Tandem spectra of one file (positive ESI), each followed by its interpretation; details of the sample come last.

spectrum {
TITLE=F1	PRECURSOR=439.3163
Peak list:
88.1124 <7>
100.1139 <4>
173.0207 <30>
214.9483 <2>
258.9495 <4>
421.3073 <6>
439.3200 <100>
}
Fragments: 421.3073 C27H42NaO2+, 173.0207 C8H6NaO3+. Ion formula probably C27H44NaO3+. It comes off at 5.0 min.

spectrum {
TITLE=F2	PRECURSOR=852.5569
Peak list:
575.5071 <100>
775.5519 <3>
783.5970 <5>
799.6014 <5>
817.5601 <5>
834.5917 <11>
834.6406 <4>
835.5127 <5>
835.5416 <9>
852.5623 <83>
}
Ion formula probably C43H83NO13P+. Class: Glycerophospholipids. This scan alone may not settle the call. It comes off at 5.2 min.

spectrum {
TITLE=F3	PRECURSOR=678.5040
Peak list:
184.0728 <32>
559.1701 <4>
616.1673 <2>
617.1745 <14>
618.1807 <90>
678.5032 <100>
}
Composition C36H73NO8P+; not identified further. It comes off at 5.3 min.

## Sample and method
Species: Homo sapiens
Material: subcutaneous adipose tissue
Treatment: before acute exercise
Method: QTOF positive mode
Project: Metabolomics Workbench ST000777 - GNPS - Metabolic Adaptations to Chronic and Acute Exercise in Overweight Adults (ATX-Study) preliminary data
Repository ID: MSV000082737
